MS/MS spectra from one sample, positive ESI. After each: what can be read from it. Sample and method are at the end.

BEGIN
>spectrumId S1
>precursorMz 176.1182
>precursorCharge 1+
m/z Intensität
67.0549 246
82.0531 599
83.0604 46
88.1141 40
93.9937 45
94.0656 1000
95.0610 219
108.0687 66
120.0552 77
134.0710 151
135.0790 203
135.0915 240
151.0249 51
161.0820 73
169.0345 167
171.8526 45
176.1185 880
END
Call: Ion C10H14N3+, likely [M+H]+ of C10H13N3; structure open. Retention 885 s.
Peak assignments: 176.1185: C10H14N3+ (precursor); 135.0915: C8H11N2+ (loss of C2H3N); 135.0790: C7H9N3+•; 134.0710: C7H8N3+ (loss of C3H6); 120.0552: C6H6N3+ (loss of C4H8); 95.0610: C5H7N2+ (loss of C5H7N); 94.0656: C6H8N+ (loss of C4H6N2); 83.0604: C4H7N2+ (loss of C6H7N); 67.0549: C5H7+
Chance of each structure for C10H13N3 [M+H]+: 0.16 Cc1nccn1CC1(CC#N)CC1; 0.84 other

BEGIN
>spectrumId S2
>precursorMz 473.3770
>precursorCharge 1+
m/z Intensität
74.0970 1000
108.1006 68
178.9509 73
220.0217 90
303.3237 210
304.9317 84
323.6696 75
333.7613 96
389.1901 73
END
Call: Fragments with one fitting formula: 74.0970 C4H12N+. Candidate ion formulas, none certain: C26H53N2O3S+ (38% of fragment height). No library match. Retention 823 s.

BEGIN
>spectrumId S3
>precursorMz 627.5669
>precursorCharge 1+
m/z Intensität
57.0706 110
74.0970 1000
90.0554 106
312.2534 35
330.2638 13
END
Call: Candidate ion formulas, none certain: C37H75N2O5+ (83% of fragment height). Under C37H75N2O5+: fragment formulas: 90.0554 C3H8NO2+, 74.0970 C4H12N+, 57.0706 C4H9+. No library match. Retention 805 s.

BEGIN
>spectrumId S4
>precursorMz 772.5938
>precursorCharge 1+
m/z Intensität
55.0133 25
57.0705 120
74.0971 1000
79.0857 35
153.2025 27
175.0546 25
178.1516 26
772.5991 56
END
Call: Fragments with one fitting formula: 74.0971 C4H12N+, 57.0705 C4H9+. Formula: undetermined. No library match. Retention 738 s.

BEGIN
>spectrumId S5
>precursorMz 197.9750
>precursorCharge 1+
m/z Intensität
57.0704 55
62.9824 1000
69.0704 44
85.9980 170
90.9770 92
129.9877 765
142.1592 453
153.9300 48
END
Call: Formula: undetermined. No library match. Retention 800 s.

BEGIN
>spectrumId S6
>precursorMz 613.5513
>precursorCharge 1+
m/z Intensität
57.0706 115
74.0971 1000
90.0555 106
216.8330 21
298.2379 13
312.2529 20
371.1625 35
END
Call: Fragments with one fitting formula: 90.0555 C3H8NO2+, 74.0971 C4H12N+. Candidate ion formulas, none certain: C36H73N2O5+ (64% of fragment height). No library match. Retention 781 s.

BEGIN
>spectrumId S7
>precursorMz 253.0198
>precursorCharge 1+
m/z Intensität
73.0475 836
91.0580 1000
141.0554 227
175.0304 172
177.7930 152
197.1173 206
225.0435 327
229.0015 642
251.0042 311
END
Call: Reads as iron adduct ion (FeC7H17O4S+). Retention 853 s.

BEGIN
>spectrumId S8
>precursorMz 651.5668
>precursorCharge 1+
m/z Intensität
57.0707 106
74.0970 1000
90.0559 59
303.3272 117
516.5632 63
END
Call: Fragments with one fitting formula: 74.0970 C4H12N+. Candidate ion formulas, none certain: C39H75N2O5+ (58% of fragment height). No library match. Retention 772 s.

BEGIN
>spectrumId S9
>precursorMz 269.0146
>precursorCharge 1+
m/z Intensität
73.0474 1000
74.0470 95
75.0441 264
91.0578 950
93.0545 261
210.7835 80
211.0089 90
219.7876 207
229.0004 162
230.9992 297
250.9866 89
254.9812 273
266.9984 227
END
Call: Formula: undetermined. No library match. Retention 946 s.

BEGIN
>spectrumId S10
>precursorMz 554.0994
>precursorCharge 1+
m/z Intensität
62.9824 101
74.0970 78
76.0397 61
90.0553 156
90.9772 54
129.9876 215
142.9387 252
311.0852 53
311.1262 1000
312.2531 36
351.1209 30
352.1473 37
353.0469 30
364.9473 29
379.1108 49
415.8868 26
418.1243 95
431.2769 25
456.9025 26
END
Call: Fragments with one fitting formula: 90.0553 C3H8NO2+, 76.0397 C2H6NO2+, 74.0970 C4H12N+. Formula: undetermined. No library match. Retention 813 s.

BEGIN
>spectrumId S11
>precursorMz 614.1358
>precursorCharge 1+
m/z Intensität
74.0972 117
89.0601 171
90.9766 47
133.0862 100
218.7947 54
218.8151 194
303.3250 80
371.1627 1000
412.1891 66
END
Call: Fragments with one fitting formula: 133.0862 C6H13O3+, 89.0601 C4H9O2+. Formula: undetermined. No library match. Retention 796 s.

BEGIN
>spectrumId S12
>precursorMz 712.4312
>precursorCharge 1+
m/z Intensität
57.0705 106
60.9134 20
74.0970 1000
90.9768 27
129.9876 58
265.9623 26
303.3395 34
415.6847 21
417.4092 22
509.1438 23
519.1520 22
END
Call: Fragments with one fitting formula: 74.0970 C4H12N+, 57.0705 C4H9+. Formula: undetermined. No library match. Retention 745 s.

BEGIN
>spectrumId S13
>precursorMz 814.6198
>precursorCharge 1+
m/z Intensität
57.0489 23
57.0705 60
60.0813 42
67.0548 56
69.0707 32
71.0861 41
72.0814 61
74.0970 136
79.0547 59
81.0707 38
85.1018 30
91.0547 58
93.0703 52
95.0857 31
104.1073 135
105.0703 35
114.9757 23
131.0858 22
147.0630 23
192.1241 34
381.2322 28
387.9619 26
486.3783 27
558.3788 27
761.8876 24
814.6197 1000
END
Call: Fragments with one fitting formula: 131.0858 C10H11+, 105.0703 C8H9+, 104.1073 C5H14NO+, 95.0857 C7H11+, 93.0703 C7H9+, 91.0547 C7H7+, 85.1018 C6H13+, 79.0547 C6H7+, 74.0970 C4H12N+, 72.0814 C4H10N+, 71.0861 C5H11+, 67.0548 C5H7+, 60.0813 C3H10N+, 57.0705 C4H9+. Formula: undetermined. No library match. Retention 726 s.

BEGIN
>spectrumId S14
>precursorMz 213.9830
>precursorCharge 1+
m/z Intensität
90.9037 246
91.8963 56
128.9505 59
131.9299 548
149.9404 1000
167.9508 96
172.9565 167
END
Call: Reads as inorganic or metal-containing ion. Retention 840 s.

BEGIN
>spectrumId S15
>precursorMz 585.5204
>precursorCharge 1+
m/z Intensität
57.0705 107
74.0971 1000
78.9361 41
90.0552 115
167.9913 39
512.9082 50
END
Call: Tentative composition C34H69N2O5+. Another ion of the same compound would help confirm this. Retention 731 s.
Peak assignments: 90.0552: C3H8NO2+; 74.0971: C4H12N+; 57.0705: C4H9+

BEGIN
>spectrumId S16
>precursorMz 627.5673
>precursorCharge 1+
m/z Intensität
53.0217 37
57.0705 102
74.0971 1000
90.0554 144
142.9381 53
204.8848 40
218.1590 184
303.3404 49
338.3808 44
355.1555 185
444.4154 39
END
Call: Candidate ion formulas, none certain: C37H75N2O5+ (45% of fragment height). Under C37H75N2O5+: assigned ions: 90.0554 C3H8NO2+, 74.0971 C4H12N+, 57.0705 C4H9+. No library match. Retention 831 s.

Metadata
Source given for the study: environmental samples
Instrument: Q Exactive HF
Preparation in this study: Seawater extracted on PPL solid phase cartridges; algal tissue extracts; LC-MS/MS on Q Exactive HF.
Water position: Benthos
Extract: PPL solid phase extraction
Material: seawater dissolved organic matter
Setting: kelp forest site 1
Project: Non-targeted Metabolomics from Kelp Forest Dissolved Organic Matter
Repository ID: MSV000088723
